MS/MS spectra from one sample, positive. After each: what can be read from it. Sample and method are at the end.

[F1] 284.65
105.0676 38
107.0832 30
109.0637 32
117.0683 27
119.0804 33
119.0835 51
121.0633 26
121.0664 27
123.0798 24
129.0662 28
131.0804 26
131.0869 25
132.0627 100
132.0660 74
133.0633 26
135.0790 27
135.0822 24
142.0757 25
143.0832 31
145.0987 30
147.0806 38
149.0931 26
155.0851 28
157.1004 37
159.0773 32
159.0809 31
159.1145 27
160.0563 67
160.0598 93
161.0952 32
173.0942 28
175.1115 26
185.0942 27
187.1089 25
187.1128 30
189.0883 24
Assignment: No annotation. Observed at 15.9 min.

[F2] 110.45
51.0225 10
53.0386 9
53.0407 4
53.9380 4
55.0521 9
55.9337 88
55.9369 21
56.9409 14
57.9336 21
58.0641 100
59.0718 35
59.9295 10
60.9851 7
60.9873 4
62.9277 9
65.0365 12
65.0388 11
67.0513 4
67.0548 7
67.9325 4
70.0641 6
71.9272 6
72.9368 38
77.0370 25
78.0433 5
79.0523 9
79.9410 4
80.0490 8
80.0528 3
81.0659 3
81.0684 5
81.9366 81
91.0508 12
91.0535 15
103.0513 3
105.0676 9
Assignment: Not annotated. Observed at 15.9 min.

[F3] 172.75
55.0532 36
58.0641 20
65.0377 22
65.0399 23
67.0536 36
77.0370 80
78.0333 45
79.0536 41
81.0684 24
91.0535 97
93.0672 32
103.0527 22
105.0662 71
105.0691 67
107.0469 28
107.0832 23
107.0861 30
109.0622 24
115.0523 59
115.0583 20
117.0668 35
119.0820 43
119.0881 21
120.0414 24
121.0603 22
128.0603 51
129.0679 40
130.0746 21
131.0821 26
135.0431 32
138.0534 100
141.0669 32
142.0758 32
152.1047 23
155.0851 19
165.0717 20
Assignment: No confident match or formula. Observed at 15.9 min.

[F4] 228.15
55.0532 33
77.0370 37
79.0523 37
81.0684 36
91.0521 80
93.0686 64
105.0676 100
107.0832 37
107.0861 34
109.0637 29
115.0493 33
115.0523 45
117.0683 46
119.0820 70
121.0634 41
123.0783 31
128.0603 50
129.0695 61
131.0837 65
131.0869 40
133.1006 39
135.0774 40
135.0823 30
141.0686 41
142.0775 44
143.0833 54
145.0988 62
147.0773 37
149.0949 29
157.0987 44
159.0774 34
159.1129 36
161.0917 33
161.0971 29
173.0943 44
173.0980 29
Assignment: No confident match or formula. Observed at 15.9 min.

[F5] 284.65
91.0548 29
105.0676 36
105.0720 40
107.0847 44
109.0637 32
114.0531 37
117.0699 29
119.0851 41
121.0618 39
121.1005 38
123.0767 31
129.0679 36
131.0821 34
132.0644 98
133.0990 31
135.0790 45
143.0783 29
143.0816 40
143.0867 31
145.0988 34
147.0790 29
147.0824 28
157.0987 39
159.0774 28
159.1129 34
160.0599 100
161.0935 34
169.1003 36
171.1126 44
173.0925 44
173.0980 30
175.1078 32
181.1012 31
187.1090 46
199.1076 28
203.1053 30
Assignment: Unassigned. Observed at 15.9 min.

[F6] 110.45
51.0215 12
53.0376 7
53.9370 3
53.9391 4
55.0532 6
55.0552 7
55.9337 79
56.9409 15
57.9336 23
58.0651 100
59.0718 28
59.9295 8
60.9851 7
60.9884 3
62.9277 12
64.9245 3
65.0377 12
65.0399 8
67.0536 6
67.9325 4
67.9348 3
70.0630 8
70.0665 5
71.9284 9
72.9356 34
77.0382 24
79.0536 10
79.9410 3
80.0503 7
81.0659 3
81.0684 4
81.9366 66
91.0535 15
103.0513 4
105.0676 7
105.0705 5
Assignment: Unknown. Observed at 15.9 min.

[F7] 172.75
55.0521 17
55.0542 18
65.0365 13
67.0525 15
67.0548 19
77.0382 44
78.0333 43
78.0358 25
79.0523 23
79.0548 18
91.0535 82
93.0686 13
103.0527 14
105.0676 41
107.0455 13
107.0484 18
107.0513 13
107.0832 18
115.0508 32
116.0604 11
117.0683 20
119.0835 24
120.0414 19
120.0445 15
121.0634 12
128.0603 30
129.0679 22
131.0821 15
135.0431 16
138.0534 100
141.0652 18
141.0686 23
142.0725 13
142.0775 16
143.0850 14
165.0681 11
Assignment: No annotation. Observed at 15.9 min.

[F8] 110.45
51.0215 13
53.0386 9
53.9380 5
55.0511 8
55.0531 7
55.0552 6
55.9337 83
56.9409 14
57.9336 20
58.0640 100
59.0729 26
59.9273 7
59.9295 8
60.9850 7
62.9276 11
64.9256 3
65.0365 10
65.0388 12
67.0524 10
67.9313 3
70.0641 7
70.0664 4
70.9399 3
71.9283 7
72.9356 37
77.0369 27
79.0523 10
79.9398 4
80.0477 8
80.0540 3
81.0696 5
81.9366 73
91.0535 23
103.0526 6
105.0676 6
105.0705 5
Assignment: Not annotated. Observed at 15.9 min.

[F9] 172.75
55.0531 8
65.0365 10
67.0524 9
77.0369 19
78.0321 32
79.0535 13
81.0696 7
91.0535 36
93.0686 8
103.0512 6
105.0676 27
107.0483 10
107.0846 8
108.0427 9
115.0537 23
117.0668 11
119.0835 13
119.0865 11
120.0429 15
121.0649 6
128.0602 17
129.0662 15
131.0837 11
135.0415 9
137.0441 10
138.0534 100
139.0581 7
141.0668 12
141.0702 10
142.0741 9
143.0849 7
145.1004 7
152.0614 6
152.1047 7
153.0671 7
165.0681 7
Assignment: No confident match or formula. Observed at 15.9 min.

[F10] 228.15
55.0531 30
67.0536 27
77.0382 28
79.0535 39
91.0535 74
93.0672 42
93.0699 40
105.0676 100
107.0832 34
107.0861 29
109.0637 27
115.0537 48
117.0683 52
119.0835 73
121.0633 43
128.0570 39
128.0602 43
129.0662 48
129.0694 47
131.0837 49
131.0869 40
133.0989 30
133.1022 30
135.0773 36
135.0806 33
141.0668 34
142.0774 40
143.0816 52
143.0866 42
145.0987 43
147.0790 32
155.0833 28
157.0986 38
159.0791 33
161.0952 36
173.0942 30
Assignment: Small ions: 93.0699 C7H9+, 77.0382 C6H5+. Observed at 15.9 min.

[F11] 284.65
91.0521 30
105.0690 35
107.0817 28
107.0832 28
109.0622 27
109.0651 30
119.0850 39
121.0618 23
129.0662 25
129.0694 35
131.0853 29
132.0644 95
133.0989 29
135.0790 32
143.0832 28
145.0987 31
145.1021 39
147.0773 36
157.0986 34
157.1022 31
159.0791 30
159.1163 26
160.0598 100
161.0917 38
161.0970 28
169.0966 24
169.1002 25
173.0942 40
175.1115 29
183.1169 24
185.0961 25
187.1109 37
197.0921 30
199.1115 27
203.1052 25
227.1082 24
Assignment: No confident match or formula. Observed at 15.9 min.

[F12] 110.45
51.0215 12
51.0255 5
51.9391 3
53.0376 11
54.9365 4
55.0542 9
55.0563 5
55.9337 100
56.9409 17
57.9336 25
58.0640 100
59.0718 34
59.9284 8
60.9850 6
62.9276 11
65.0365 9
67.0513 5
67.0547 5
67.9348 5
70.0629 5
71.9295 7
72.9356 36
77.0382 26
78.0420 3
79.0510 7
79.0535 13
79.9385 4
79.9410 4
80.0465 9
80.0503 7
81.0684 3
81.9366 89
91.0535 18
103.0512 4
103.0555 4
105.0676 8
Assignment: No confident match or formula. Observed at 15.9 min.

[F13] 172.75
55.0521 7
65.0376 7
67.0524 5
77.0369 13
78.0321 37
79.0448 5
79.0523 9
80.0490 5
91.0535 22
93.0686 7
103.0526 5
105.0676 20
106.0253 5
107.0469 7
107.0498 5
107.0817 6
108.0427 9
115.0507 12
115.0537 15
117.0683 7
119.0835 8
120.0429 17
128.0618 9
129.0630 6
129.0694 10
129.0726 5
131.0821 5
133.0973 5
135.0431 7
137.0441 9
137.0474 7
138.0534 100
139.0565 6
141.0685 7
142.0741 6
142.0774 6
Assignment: No confident match or formula. Observed at 15.9 min.

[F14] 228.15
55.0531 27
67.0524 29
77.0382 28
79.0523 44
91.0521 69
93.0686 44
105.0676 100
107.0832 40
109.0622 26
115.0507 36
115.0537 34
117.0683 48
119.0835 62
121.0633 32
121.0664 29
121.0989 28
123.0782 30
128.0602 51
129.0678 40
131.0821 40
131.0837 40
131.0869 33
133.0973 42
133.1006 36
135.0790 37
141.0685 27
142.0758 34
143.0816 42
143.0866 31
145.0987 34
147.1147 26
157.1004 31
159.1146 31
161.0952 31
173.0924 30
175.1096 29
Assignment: Small ions: 77.0382 C6H5+. Observed at 15.9 min.

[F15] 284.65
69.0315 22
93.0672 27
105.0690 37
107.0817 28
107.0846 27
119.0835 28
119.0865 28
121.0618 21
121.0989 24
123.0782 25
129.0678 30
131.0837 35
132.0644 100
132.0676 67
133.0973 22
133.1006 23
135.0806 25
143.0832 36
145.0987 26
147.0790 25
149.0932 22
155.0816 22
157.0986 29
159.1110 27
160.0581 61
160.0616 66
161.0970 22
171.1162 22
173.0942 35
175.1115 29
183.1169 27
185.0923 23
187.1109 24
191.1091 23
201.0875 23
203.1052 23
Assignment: Unassigned. Observed at 15.9 min.

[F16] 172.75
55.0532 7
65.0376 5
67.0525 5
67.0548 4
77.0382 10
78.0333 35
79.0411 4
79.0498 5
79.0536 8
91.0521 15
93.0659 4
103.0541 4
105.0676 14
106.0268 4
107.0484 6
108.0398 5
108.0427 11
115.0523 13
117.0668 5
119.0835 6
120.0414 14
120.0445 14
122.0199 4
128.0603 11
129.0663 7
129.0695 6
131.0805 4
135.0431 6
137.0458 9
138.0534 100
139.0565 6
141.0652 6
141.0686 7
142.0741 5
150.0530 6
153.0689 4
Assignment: No confident match or formula. Observed at 15.9 min.

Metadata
Species named by the depositors: Water
Material: drinking water passive sampler extract
Method: in-house method, reversed-phase LC-HRMS
